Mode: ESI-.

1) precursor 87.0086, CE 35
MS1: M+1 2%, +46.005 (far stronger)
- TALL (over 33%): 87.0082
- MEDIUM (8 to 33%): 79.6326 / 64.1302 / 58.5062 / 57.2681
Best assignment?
Composition C3H3O3-; not identified further. Another ion of the same compound would help confirm this. Some main peaks are unassigned, so the spectrum may be mixed. tR 59 s.

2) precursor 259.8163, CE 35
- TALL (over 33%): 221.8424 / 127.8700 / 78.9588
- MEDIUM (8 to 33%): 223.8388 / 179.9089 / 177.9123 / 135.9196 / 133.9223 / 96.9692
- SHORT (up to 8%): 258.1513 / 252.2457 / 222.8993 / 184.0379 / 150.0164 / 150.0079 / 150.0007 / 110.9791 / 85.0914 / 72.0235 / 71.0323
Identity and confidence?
Reads as inorganic or metal-containing ion. (p = 0.80) The spectrum may be mixed. tR 60 s.

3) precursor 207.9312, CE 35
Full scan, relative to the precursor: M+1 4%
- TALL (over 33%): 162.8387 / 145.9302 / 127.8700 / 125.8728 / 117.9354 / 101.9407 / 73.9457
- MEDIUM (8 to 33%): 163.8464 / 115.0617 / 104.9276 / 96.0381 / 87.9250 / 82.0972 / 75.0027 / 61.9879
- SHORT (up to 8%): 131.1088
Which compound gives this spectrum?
Reads as inorganic or metal-containing ion. (p = 0.80). tR 61 s.

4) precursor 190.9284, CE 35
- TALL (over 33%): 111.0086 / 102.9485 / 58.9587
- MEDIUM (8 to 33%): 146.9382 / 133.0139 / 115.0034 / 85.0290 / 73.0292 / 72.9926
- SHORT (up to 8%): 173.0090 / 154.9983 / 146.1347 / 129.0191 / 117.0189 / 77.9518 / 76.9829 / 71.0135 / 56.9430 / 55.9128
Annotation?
Reads as inorganic or metal-containing ion. A better scan would help confirm this. (p = 0.78) The spectrum may be mixed. tR 61 s.

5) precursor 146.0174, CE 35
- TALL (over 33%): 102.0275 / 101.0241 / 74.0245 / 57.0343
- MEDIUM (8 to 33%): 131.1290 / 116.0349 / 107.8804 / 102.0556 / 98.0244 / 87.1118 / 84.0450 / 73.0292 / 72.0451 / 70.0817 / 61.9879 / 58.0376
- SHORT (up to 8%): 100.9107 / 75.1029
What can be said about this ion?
No formula scored well. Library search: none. The spectrum may be mixed. tR 61 s.

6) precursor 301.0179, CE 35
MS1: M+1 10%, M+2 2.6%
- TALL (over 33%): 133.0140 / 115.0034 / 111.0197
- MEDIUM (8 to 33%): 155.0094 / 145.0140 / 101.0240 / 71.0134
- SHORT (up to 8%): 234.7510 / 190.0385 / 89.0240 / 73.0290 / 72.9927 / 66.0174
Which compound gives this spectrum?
No formula scored well. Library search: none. tR 61 s.

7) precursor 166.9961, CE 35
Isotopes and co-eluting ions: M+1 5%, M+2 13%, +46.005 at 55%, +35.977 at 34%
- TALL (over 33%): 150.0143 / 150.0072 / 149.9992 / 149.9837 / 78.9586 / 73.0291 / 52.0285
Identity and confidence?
Ion formula probably C5H4NaO5-. Another ion of the same compound would help confirm this. Some main peaks are unassigned, so the spectrum may be mixed. tR 61 s.

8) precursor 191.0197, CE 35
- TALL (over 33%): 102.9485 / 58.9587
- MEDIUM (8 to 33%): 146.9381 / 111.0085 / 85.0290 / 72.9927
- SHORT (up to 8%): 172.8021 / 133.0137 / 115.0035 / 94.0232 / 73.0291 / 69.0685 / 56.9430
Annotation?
Composition C6H7O7-; not identified further. Some main peaks are unassigned, so the spectrum may be mixed. The spectrum may be mixed. tR 63 s.

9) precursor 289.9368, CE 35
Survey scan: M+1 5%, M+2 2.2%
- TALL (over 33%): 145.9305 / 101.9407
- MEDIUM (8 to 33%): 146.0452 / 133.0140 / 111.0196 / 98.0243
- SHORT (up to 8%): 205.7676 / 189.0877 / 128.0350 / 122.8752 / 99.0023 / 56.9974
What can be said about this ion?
Reads as inorganic or metal-containing ion. (p = 0.80). tR 63 s.

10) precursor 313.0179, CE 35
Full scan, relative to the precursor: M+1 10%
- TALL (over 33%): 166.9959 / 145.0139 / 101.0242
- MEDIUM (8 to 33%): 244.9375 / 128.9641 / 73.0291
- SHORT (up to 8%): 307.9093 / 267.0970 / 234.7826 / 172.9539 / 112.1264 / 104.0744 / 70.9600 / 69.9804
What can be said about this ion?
No formula scored well. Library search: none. tR 63 s.

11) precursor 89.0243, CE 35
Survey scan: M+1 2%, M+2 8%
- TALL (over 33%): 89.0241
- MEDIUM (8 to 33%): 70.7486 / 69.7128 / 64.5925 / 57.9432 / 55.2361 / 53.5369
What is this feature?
Ion formula probably C3H5O3-. A better scan would help confirm this. tR 65 s.

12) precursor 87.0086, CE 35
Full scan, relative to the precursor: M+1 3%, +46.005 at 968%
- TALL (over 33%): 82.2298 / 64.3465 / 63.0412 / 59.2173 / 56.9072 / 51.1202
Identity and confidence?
Ion formula probably C3H3O3-. Another ion of the same compound would help confirm this. Some main peaks are unassigned, so the spectrum may be mixed. tR 65 s.

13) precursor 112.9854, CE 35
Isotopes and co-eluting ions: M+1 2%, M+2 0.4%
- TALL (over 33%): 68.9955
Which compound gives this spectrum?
[M-H]- of C2HF3O2, probably Trifluoroacetic acid, O=C(O)C(F)(F)F. Class: Carboxylic acids and derivatives. A better scan would help confirm this. (p = 0.77). tR 65 s.
Structure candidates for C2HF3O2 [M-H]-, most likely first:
  Trifluoroacetic acid, O=C(O)C(F)(F)F (77%)
  not listed (23%)
Peak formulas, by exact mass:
  68.9955 = CF3- loss of CO2

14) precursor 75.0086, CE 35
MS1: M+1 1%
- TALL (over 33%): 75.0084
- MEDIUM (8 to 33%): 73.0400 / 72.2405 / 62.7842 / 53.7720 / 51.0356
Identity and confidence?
Composition C2H3O3-; not identified further. A better scan would help confirm this. tR 66 s.

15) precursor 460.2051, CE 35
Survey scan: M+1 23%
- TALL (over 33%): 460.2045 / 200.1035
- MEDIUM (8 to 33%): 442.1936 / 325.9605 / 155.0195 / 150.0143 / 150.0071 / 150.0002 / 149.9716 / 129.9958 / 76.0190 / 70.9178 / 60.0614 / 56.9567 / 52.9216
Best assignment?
Composition C18H30N5O9-; not identified further. A better scan would help confirm this. tR 67 s.

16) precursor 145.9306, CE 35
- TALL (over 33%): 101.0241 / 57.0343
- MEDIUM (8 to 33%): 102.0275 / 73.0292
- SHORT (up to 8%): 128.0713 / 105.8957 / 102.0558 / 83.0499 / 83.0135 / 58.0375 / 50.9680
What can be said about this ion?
Reads as inorganic or metal-containing ion. A better scan would help confirm this. (p = 0.78) The spectrum may be mixed. tR 68 s.

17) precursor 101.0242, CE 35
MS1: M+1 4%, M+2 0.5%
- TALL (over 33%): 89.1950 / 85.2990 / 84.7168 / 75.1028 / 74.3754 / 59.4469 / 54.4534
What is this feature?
Ion formula probably C4H5O3-. Possibly formed in the source. Some main peaks are unassigned, so the spectrum may be mixed. tR 69 s.

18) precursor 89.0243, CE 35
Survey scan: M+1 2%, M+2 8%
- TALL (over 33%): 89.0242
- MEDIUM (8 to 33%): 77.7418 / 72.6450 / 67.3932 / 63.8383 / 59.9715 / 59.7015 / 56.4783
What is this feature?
Ion formula probably C3H5O3-. A better scan would help confirm this. tR 69 s.

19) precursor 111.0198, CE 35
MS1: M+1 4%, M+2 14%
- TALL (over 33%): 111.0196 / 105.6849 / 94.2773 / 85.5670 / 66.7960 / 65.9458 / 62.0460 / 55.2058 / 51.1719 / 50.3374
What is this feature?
Ion formula probably C4H3N2O2-. A better scan would help confirm this. Some main peaks are unassigned, so the spectrum may be mixed. tR 70 s.

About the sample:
Organism or sample type: Vibrio cholerae
Mass spectrometer: Thermo Fusion Orbitrap
Sample metadata: genotype: wild type; material: bacterial cells; method: rp neg; strain: N16961 background; sample source: Bacterial origin
Dataset: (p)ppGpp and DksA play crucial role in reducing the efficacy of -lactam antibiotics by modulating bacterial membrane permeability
